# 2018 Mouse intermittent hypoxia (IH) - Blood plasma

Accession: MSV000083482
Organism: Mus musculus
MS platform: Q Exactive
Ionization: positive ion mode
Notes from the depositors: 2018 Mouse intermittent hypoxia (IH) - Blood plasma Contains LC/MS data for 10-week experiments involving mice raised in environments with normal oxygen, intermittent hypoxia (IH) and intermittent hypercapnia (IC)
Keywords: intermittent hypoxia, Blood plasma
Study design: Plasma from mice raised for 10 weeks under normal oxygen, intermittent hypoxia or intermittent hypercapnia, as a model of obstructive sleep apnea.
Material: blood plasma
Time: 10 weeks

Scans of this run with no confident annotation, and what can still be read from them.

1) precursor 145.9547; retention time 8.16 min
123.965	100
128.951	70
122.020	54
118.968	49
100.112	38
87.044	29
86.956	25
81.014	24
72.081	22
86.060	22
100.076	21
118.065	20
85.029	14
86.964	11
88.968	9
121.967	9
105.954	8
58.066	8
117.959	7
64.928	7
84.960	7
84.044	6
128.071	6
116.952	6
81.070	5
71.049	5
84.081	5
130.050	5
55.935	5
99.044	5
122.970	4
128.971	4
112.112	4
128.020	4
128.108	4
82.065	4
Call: No confident formula. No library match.

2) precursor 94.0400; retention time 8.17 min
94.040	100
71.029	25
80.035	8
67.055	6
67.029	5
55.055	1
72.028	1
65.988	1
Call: Precursor loses HCN to 67.029. Fragments with one fitting formula: 67.029 C3H3N2+. No confident formula. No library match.

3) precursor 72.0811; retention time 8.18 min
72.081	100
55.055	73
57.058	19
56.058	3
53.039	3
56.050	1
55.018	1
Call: Precursor loses NH3 to 55.055. Ion formula probably C4H10N+. Estimated probability 0.87.

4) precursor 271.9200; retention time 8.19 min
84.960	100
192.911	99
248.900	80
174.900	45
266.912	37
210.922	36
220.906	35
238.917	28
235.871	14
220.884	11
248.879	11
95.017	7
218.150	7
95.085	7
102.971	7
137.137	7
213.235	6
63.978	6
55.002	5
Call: Reads as inorganic or metal-containing ion. Estimated probability 0.80.

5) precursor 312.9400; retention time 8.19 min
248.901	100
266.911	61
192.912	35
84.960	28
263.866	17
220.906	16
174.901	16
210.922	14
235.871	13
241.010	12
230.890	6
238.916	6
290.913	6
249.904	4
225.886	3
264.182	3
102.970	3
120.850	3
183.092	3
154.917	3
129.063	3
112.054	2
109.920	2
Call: Reads as inorganic or metal-containing ion. Estimated probability 0.80.

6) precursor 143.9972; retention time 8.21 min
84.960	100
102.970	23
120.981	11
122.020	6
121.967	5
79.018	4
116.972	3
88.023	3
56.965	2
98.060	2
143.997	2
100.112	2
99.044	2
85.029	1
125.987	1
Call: Reads as inorganic or metal-containing ion. Estimated probability 0.80.

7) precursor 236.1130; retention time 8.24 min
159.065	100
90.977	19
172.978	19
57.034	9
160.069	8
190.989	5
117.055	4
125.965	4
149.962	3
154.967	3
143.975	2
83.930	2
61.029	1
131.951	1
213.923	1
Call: [M+NH4]+ of C9H14O6; probably triacetin, CC(=O)OCC(COC(C)=O)OC(C)=O or a near isomer. Estimated probability 0.71.
Structure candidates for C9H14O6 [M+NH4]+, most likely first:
triacetin, CC(=O)OCC(COC(C)=O)OC(C)=O: 0.44
not listed: 0.56

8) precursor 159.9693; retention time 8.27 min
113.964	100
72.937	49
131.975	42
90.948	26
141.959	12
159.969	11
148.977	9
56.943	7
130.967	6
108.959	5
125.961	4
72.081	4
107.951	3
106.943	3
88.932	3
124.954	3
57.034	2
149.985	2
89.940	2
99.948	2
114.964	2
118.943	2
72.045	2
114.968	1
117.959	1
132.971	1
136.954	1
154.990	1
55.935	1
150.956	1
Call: Reads as inorganic or metal-containing ion. Estimated probability 0.80.
